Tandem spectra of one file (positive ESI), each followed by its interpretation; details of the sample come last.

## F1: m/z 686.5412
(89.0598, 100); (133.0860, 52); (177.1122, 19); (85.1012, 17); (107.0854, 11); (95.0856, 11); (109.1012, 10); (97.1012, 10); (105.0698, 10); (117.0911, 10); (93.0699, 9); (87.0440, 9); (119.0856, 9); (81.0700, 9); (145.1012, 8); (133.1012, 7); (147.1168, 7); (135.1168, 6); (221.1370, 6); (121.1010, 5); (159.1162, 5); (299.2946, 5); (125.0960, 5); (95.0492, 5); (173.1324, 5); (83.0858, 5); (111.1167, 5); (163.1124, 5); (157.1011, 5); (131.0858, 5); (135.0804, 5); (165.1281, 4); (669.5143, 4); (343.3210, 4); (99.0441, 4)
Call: Ion C35H76NO11+, likely [M+NH4]+ of C35H72O11; structure open. RT = 693 s.
Annotated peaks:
- 81.0700 C6H9+
- 83.0858 C6H11+
- 85.1012 C6H13+
- 87.0440 C4H7O2+
- 89.0598 C4H9O2+
- 93.0699 C7H9+
- 95.0492 C6H7O+
- 95.0856 C7H11+
- 97.1012 C7H13+
- 99.0441 C5H7O2+
- 105.0698 C8H9+
- 107.0854 C8H11+
- 109.1012 C8H13+
- 111.1167 C8H15+
- 117.0911 C6H13O2+
- 119.0856 C9H11+
- 125.0960 C8H13O+
- 131.0858 C10H11+
- 133.0860 C6H13O3+
- 133.1012 C10H13+
- 135.0804 C9H11O+
- 135.1168 C10H15+
- 145.1012 C11H13+
- 147.1168 C11H15+
- 157.1011 C12H13+
- 159.1162 C12H15+
- 163.1124 C11H15O+
- 165.1281 C11H17O+
- 173.1324 C13H17+
- 177.1122 C8H17O4+
- 299.2946 C19H39O2+
- 343.3210 C21H43O3+
- 669.5143 C35H73O11+ loss of NH3
Chance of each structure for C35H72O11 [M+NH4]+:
- CCCCCCCCCCCCCCCOCCOCCOCCOCCOCCOCCOCCOCCOCCOCCO 0.29
- none of these 0.71

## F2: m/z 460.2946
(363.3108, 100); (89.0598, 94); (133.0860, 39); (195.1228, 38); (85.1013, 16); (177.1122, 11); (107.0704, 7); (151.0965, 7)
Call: [M+NH4]+ of C20H42O8S; probably CCCCCCCCCCCCOCCOCCOCCOCCOS(=O)(=O)O or a near isomer. Class: Organic sulfuric acids and derivatives. RT = 695 s.
Annotated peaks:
- 85.1013 C6H13+
- 89.0598 C4H9O2+
- 107.0704 C4H11O3+
- 133.0860 C6H13O3+
- 151.0965 C6H15O4+
- 177.1122 C8H17O4+
- 195.1228 C8H19O5+
- 363.3108 C20H43O5+ loss of H3NO3S
Chance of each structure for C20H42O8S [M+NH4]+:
- CCCCCCCCCCCCOCCOCCOCCOCCOS(=O)(=O)O 0.75
- none of these 0.25

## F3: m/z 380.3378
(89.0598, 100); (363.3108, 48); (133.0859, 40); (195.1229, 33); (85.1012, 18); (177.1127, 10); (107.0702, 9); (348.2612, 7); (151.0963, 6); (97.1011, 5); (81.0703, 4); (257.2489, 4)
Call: [M+NH4]+ of C20H42O5; probably 3,6,9,12-Tetraoxatetracosan-1-ol, CCCCCCCCCCCCOCCOCCOCCOCCO or a near isomer. Class: Organooxygen compounds. RT = 695 s.
Annotated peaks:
- 81.0703 C6H9+
- 85.1012 C6H13+
- 97.1011 C7H13+
- 107.0702 C4H11O3+
- 151.0963 C6H15O4+
- 195.1229 C8H19O5+
- 363.3108 C20H43O5+ loss of NH3
Chance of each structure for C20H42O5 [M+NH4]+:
- 3,6,9,12-Tetraoxatetracosan-1-ol, CCCCCCCCCCCCOCCOCCOCCOCCO 0.81
- 2-[2-[2-[2-(3-methylundecoxy)ethoxy]ethoxy]ethoxy]ethanol, CCCCCCCCC(C)CCOCCOCCOCCOCCO 0.06
- none of these 0.13

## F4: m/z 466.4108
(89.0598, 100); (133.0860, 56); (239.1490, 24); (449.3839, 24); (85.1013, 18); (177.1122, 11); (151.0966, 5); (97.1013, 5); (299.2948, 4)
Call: [M+NH4]+ of C25H52O6; a weak lead is CCCCCCCCCCCCCCCOCCOCCOCCOCCOCCO or something close to it. RT = 696 s.
Annotated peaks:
- 85.1013 C6H13+
- 97.1013 C7H13+
- 151.0966 C6H15O4+
- 239.1490 C10H23O6+
- 449.3839 C25H53O6+ loss of NH3
Chance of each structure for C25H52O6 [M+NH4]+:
- CCCCCCCCCCCCCCCOCCOCCOCCOCCOCCO 0.54
- none of these 0.46

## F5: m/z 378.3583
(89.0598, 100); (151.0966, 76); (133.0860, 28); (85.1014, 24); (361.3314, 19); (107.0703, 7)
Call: [M+NH4]+ of C21H44O4; a weak lead is 2-[2-(2-pentadecoxyethoxy)ethoxy]ethanol, CCCCCCCCCCCCCCCOCCOCCOCCO or something close to it. Class: Organooxygen compounds. RT = 699 s.
Annotated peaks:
- 85.1014 C6H13+
- 107.0703 C4H11O3+
- 151.0966 C6H15O4+
- 361.3314 C21H45O4+ loss of NH3
Chance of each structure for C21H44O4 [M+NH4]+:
- 2-[2-(2-pentadecoxyethoxy)ethoxy]ethanol, CCCCCCCCCCCCCCCOCCOCCOCCO 0.66
- none of these 0.34

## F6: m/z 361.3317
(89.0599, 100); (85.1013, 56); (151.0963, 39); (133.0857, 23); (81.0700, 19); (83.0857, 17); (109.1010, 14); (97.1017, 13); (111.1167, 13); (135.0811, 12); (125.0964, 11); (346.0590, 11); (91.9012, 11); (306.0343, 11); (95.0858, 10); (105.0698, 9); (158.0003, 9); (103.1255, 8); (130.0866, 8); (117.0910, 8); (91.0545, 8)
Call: [M+H]+ of C21H44O4; a weak lead is 2-[2-(2-pentadecoxyethoxy)ethoxy]ethanol, CCCCCCCCCCCCCCCOCCOCCOCCO or something close to it. Class: Organooxygen compounds. RT = 699 s.
Annotated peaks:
- 81.0700 C6H9+
- 83.0857 C6H11+
- 85.1013 C6H13+
- 91.0545 C7H7+
- 95.0858 C7H11+
- 97.1017 C7H13+
- 105.0698 C8H9+
- 109.1010 C8H13+
- 111.1167 C8H15+
- 117.0910 C6H13O2+
- 125.0964 C8H13O+
- 151.0963 C6H15O4+
Chance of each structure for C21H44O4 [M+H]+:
- 2-[2-(2-pentadecoxyethoxy)ethoxy]ethanol, CCCCCCCCCCCCCCCOCCOCCOCCO 0.70
- none of these 0.30

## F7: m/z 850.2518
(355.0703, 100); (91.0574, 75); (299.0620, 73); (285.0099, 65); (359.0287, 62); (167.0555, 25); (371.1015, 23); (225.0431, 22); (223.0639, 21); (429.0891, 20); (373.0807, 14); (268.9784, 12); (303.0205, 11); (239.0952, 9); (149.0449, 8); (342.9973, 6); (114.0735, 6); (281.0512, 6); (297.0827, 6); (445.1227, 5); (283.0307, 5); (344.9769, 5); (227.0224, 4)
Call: Likely siloxane background ion. RT = 700 s

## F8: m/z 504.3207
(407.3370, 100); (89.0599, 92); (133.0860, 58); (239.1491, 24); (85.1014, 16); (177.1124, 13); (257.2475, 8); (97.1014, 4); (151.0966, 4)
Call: [M+NH4]+ of C22H46O9S; probably C12-alkyl-5-ethoxy-sulfate, CCCCCCCCCCCCOCCOCCOCCOCCOCCOS(=O)(=O)O or a near isomer. Class: Organic sulfuric acids and derivatives. RT = 701 s.
Annotated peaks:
- 85.1014 C6H13+
- 89.0599 C4H9O2+
- 97.1014 C7H13+
- 133.0860 C6H13O3+
- 151.0966 C6H15O4+
- 177.1124 C8H17O4+
- 239.1491 C10H23O6+
- 257.2475 C16H33O2+
- 407.3370 C22H47O6+ loss of H3NO3S
Chance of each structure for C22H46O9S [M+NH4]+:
- C12-alkyl-5-ethoxy-sulfate, CCCCCCCCCCCCOCCOCCOCCOCCOCCOS(=O)(=O)O 0.74
- none of these 0.26

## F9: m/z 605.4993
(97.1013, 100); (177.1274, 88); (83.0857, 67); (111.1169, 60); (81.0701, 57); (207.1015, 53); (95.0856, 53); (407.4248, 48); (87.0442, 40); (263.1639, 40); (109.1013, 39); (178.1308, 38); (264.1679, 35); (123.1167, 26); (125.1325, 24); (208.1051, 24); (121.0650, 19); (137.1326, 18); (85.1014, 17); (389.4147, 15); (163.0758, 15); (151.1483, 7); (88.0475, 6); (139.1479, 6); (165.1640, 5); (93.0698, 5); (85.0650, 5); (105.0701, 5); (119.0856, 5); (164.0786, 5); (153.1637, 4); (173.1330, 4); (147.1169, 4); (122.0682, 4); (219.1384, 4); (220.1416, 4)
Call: [M+H]+ of C34H68O8; a weak lead is CC(O)CCCCCCCCCCCCCCCCCCCCCCCC(O)CCOC1OC(CO)C(O)C(O)C1O or something close to it. RT = 702 s.
Annotated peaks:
- 81.0701 C6H9+
- 83.0857 C6H11+
- 85.0650 C5H9O+
- 85.1014 C6H13+
- 87.0442 C4H7O2+
- 93.0698 C7H9+
- 95.0856 C7H11+
- 97.1013 C7H13+
- 105.0701 C8H9+
- 109.1013 C8H13+
- 111.1169 C8H15+
- 119.0856 C9H11+
- 121.0650 C8H9O+
- 123.1167 C9H15+
- 125.1325 C9H17+
- 137.1326 C10H17+
- 139.1479 C10H19+
- 147.1169 C11H15+
- 151.1483 C11H19+
- 153.1637 C11H21+
- 163.0758 C10H11O2+
- 165.1640 C12H21+
- 173.1330 C13H17+
- 177.1274 C12H17O+
- 207.1015 C12H15O3+
- 219.1384 C14H19O2+
- 263.1639 C16H23O3+
- 407.4248 C28H55O+
Chance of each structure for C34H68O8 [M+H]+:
- CC(O)CCCCCCCCCCCCCCCCCCCCCCCC(O)CCOC1OC(CO)C(O)C(O)C1O 0.20
- none of these 0.80

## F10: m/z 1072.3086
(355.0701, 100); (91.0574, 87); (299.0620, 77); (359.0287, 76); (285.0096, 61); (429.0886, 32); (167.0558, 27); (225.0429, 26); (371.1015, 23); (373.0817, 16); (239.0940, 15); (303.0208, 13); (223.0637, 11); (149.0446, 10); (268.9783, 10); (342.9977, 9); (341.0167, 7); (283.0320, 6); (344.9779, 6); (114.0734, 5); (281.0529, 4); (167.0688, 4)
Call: Likely siloxane background ion. RT = 703 s

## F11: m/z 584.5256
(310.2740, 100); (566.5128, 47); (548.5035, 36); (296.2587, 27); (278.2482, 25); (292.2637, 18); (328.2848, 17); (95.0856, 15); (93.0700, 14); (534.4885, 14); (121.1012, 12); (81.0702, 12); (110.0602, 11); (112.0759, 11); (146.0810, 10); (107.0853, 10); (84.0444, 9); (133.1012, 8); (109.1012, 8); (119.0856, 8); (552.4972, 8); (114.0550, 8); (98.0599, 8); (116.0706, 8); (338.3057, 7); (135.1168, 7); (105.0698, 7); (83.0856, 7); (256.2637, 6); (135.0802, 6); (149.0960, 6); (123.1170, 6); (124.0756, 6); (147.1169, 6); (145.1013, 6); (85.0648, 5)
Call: Likely the lipid Cer 35:1;O4 (C35H69NO5, [M+H]+). RT = 705 s.
Annotated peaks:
- 81.0702 C6H9+
- 83.0856 C6H11+
- 84.0444 C4H6NO+
- 85.0648 C5H9O+
- 93.0700 C7H9+
- 95.0856 C7H11+
- 98.0599 C5H8NO+
- 105.0698 C8H9+
- 107.0853 C8H11+
- 109.1012 C8H13+
- 110.0602 C6H8NO+
- 112.0759 C6H10NO+
- 114.0550 C5H8NO2+
- 116.0706 C5H10NO2+
- 119.0856 C9H11+
- 123.1170 C9H15+
- 124.0756 C7H10NO+
- 133.1012 C10H13+
- 135.0802 C9H11O+
- 135.1168 C10H15+
- 145.1013 C11H13+
- 146.0810 C6H12NO3+
- 147.1169 C11H15+
- 149.0960 C10H13O+
- 256.2637 C16H34NO+
- 278.2482 C18H32NO+
- 292.2637 C19H34NO+
- 296.2587 C18H34NO2+
- 310.2740 C19H36NO2+
- 328.2848 C19H38NO3+
- 338.3057 C21H40NO2+
- 534.4885 C34H64NO3+ loss of CH6O2
- 548.5035 C35H66NO3+ loss of 2 H2O
- 552.4972 C34H66NO4+ loss of CH4O
- 566.5128 C35H68NO4+ loss of H2O

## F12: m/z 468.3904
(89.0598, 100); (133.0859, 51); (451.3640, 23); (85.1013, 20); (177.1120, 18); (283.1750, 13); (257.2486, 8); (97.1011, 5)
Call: Ion C24H54NO7+, likely [M+NH4]+ of C24H50O7; structure open. Class: Organooxygen compounds. RT = 705 s.
Annotated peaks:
- 85.1013 C6H13+
- 97.1011 C7H13+
- 283.1750 C12H27O7+
- 451.3640 C24H51O7+ loss of NH3
Chance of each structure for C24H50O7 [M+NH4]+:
- Hexaethylene glycol monododecyl ether, CCCCCCCCCCCCOCCOCCOCCOCCOCCOCCO 0.20
- CCCCCCCCCCC(C)OCCOCCOCCOCCOCCOCCO (in silico) 0.05
- none of these 0.75

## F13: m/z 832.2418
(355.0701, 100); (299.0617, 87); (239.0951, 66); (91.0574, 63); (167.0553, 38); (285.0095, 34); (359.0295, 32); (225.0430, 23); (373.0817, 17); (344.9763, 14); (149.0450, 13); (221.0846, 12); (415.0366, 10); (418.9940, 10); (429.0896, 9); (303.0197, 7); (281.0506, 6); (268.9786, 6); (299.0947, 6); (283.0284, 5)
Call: Likely siloxane background ion. RT = 706 s

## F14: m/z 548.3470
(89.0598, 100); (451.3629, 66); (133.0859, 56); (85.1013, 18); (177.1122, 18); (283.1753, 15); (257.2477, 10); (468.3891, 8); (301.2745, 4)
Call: [M+NH4]+ of C24H50O10S; a weak lead is CCCCCCCCCCCCOCCOCCOCCOCCOCCOCCOS(=O)(=O)O or something close to it. Class: Organic sulfuric acids and derivatives. RT = 707 s.
Annotated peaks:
- 85.1013 C6H13+
- 89.0598 C4H9O2+
- 133.0859 C6H13O3+
- 177.1122 C8H17O4+
- 257.2477 C16H33O2+
- 283.1753 C12H27O7+
- 301.2745 C18H37O3+
- 451.3629 C24H51O7+ loss of H3NO3S
Chance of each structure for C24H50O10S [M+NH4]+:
- CCCCCCCCCCCCOCCOCCOCCOCCOCCOCCOS(=O)(=O)O 0.70
- none of these 0.30

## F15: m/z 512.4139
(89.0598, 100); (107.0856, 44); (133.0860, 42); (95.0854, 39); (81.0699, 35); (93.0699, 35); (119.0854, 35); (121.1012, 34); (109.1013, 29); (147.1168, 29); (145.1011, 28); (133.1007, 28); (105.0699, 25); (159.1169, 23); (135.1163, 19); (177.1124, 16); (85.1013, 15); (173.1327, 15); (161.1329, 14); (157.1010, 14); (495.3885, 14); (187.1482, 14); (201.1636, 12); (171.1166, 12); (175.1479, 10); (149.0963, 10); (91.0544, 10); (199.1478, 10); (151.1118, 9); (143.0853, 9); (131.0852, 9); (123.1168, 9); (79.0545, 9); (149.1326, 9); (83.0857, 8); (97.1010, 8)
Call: Tentative composition C26H58NO8+. This scan alone may not settle the call. RT = 708 s.
Annotated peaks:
- 79.0545 C6H7+
- 81.0699 C6H9+
- 83.0857 C6H11+
- 85.1013 C6H13+
- 89.0598 C4H9O2+
- 91.0544 C7H7+
- 93.0699 C7H9+
- 95.0854 C7H11+
- 97.1010 C7H13+
- 105.0699 C8H9+
- 107.0856 C8H11+
- 109.1013 C8H13+
- 119.0854 C9H11+
- 123.1168 C9H15+
- 131.0852 C10H11+
- 133.0860 C6H13O3+
- 133.1007 C10H13+
- 135.1163 C10H15+
- 143.0853 C11H11+
- 145.1011 C11H13+
- 147.1168 C11H15+
- 149.0963 C10H13O+
- 149.1326 C11H17+
- 151.1118 C10H15O+
- 157.1010 C12H13+
- 159.1169 C12H15+
- 161.1329 C12H17+
- 171.1166 C13H15+
- 173.1327 C13H17+
- 175.1479 C13H19+
- 177.1124 C8H17O4+
- 187.1482 C14H19+
- 199.1478 C15H19+
- 201.1636 C15H21+
- 495.3885 C26H55O8+ loss of NH3
Chance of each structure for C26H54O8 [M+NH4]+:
- Dodecylheptaglycol, CCCCCCCCCCCCOCCOCCOCCOCCOCCOCCOCCO 0.43
- none of these 0.57

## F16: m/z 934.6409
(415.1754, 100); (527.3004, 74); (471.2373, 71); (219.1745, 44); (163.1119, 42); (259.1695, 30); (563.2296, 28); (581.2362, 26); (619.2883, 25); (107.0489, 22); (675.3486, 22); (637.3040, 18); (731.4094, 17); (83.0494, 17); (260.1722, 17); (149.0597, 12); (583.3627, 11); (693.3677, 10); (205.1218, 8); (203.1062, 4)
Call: Likely CC(C)(C)c1cc(CCC(=O)OCC(CO)(COC(=O)CCc2cc(C(C)(C)C)c(O)c(C(C)(C)C)c2)COC(=O)CCc2cc(C(C)(C)C)c(O)c(C(C)(C)C)c2)cc(C(C)(C)C)c1O (C56H84O10, [M+NH4]+). RT = 713 s.
Annotated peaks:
- 83.0494 C5H7O+
- 107.0489 C7H7O+ hydroxybenzyl
- 149.0597 C9H9O2+
- 163.1119 C11H15O+
- 203.1062 C13H15O2+
- 205.1218 C13H17O2+
- 219.1745 C15H23O+
- 259.1695 C17H23O2+
- 415.1754 C23H27O7+
- 471.2373 C27H35O7+
- 527.3004 C31H43O7+
- 581.2362 C32H37O10+
- 583.3627 C35H51O7+
Chance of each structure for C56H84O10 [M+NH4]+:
- CC(C)(C)c1cc(CCC(=O)OCC(CO)(COC(=O)CCc2cc(C(C)(C)C)c(O)c(C(C)(C)C)c2)COC(=O)CCc2cc(C(C)(C)C)c(O)c(C(C)(C)C)c2)cc(C(C)(C)C)c1O 0.73
- none of these 0.27

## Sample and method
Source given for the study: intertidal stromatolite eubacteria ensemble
MS platform: Q Exactive
Method: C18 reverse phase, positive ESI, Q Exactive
Material: pool water (dissolved organic matter)
Site: S10
Setting: stromatolite barrage pool
Project: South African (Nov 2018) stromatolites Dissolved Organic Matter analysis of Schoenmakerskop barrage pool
